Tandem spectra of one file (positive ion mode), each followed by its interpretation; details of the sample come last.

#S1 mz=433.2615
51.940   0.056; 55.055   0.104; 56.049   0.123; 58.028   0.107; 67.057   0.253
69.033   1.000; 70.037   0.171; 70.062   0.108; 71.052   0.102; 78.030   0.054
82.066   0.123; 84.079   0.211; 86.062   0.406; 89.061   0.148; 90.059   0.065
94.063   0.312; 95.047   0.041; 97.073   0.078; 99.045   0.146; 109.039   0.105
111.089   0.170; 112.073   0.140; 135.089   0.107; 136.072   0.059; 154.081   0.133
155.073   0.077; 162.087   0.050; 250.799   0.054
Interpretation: Low-mass fragments fit 99.045 C5H7O2+, 84.079 C5H10N+, 82.066 C5H8N+, 58.028 C2H4NO+, 56.049 C3H6N+, 55.055 C4H7+. No formula scored well. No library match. Elutes at 0.5 min.

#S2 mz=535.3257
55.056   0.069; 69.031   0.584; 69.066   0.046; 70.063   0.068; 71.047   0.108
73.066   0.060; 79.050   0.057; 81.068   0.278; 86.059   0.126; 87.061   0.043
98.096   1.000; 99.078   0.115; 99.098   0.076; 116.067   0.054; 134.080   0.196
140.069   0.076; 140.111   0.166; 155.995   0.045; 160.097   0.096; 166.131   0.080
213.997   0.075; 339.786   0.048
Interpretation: Low-mass fragments fit 134.080 C5H12NO3+, 98.096 C6H12N+, 86.059 C4H8NO+, 73.066 C4H9O+, 55.056 C4H7+. No formula scored well. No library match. Elutes at 0.7 min.

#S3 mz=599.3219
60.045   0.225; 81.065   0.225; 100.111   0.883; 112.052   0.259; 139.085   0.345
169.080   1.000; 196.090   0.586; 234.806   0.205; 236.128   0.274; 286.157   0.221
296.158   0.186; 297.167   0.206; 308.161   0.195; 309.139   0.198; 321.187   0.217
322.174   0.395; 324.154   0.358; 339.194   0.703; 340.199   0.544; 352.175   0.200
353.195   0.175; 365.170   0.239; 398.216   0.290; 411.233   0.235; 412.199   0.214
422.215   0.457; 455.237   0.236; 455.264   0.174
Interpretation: Low-mass fragments fit 100.111 C6H14N+, 60.045 C2H6NO+. No formula scored well. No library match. Elutes at 1.0 min.

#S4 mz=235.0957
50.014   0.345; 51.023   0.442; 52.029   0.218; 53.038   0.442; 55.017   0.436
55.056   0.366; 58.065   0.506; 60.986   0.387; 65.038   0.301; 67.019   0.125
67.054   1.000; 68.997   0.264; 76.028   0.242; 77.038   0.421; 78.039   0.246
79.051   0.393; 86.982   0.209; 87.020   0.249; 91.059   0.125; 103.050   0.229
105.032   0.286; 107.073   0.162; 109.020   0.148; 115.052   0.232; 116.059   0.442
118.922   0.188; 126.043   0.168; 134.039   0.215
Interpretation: Ion formula probably C13H15O4+. (p = 0.89). Elutes at 1.3 min.
Fragment ions: 115.052: C9H7+; 105.032: C7H5O+; 77.038: C6H5+; 68.997: C3HO2+; 67.054: C5H7+; 67.019: C4H3O+; 65.038: C5H5+; 55.056: C4H7+; 55.017: C3H3O+; 53.038: C4H5+; 51.023: C4H3+

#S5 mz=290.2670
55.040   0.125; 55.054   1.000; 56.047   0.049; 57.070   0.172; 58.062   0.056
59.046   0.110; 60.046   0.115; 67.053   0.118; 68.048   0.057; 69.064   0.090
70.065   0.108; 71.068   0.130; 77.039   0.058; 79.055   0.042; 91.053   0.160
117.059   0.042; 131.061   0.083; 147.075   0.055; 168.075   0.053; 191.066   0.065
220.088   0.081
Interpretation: Low-mass fragments fit 77.039 C6H5+, 70.065 C4H8N+, 57.070 C4H9+, 55.054 C4H7+. Candidate ion formulas, none certain: C16H36NO3+, score 0.36. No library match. Elutes at 1.3 min.

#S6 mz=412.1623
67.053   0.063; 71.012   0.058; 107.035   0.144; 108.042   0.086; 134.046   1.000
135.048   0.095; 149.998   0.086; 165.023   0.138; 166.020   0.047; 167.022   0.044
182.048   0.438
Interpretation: Low-mass fragments fit 71.012 C3H3O2+. Candidate ion formulas, none certain: C16H30NO9S+, score 0.12. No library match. Elutes at 1.4 min.

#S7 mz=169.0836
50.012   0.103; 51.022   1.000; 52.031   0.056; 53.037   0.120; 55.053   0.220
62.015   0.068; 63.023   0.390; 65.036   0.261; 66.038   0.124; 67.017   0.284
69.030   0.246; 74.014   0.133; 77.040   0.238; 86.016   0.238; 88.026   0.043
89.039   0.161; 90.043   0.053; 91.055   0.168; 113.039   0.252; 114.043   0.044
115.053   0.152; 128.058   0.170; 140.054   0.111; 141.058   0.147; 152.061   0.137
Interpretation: Likely formula C9H12O3 ([M+H]+, ion C9H13O3+). A better scan would help confirm this. (p = 0.72). Elutes at 1.4 min.
Fragment ions: 115.053: C9H7+ (3 H2O lost); 91.055: C7H7+ (C2H6O3 lost); 89.039: C7H5+ (C2H8O3 lost); 67.017: C4H3O+; 63.023: C5H3+; 55.053: C4H7+; 53.037: C4H5+; 51.022: C4H3+

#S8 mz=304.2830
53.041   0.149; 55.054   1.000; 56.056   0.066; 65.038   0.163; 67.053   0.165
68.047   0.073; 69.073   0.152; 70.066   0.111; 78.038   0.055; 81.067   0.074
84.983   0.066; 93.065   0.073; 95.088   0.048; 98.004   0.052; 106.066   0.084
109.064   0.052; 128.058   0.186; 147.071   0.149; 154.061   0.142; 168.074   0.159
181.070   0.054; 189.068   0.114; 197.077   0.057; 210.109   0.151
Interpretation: Ion formula probably C17H38NO3+. A better scan would help confirm this. (p = 0.71). Elutes at 1.5 min.
Fragment ions: 109.064: C7H9O+; 70.066: C4H8N+; 67.053: C5H7+; 65.038: C5H5+; 55.054: C4H7+
Ranked candidates for C17H34O3 [M+NH4]+: methyl 9-hydroxyhexadecanoate, CCCCCCCC(O)CCCCCCCC(=O)OC 3%; 8-hydroxyheptadecanoic acid, CCCCCCCCCC(O)CCCCCCC(=O)O 3%; 12-hydroxyheptadecanoic acid, CCCCCC(O)CCCCCCCCCCC(=O)O 3%; methyl 11-hydroxyhexadecanoate, CCCCCC(O)CCCCCCCCCC(=O)OC 3%; none of these 88%

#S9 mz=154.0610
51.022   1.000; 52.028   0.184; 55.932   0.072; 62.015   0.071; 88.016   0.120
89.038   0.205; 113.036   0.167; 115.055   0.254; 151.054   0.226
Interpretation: Candidate ion formulas, none certain: C6H8N3O2+, score 0.14. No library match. Elutes at 1.6 min.

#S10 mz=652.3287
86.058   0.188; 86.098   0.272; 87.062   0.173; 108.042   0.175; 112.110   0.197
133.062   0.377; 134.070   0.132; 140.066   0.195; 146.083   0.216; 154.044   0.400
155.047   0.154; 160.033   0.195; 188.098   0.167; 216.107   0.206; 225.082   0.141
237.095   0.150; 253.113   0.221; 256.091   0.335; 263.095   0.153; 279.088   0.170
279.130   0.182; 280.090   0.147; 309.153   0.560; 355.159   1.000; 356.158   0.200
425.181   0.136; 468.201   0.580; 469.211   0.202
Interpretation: Low-mass fragments fit 86.098 C5H12N+. No formula scored well. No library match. Elutes at 1.8 min.

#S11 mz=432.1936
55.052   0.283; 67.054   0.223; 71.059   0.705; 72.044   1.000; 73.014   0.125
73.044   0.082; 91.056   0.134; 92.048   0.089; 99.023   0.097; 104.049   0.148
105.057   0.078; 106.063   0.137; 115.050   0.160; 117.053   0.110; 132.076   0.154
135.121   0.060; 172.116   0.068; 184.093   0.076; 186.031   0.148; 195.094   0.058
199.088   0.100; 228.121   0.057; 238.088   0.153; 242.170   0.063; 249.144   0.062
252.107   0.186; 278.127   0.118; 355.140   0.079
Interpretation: Low-mass fragments fit 117.053 C5H9O3+, 72.044 C3H6NO+, 71.059 C3H7N2+, 67.054 C5H7+. No formula scored well. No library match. Elutes at 2.5 min.

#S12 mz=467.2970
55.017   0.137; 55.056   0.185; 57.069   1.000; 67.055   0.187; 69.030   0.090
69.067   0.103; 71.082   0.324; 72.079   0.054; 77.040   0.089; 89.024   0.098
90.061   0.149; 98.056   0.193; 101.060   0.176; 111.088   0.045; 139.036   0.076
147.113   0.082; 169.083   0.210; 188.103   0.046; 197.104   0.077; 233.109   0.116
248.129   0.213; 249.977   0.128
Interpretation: Low-mass fragments fit 72.079 C4H10N+, 67.055 C5H7+, 57.069 C4H9+, 55.017 C3H3O+. No formula scored well. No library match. Elutes at 2.6 min.

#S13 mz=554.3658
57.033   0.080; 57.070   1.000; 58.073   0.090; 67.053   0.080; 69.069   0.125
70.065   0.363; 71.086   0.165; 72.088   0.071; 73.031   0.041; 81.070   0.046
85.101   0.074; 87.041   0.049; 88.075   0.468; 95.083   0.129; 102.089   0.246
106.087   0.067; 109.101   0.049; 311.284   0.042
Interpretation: Low-mass fragments fit 106.087 C4H12NO2+, 88.075 C4H10NO+, 85.101 C6H13+, 71.086 C5H11+, 70.065 C4H8N+, 69.069 C5H9+, 57.070 C4H9+, 57.033 C3H5O+. No formula scored well. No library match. Elutes at 2.7 min.

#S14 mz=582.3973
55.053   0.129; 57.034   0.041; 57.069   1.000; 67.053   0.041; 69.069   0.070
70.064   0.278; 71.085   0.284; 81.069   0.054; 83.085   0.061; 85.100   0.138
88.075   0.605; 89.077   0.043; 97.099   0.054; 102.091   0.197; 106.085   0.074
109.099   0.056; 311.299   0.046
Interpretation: Low-mass fragments fit 106.085 C4H12NO2+, 97.099 C7H13+, 88.075 C4H10NO+, 85.100 C6H13+, 83.085 C6H11+, 71.085 C5H11+, 70.064 C4H8N+, 69.069 C5H9+, 57.069 C4H9+, 55.053 C4H7+. Candidate ion formulas, none certain: C32H56NO8+, score 0.41. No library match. Elutes at 2.8 min.

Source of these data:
Organism: Antarctic bacteria
Acquired on: Agilent QTOF
Preparation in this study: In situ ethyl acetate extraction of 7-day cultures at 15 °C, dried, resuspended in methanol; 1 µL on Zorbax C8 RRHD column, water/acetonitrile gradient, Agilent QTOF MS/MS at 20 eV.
Medium: ISP4
Study: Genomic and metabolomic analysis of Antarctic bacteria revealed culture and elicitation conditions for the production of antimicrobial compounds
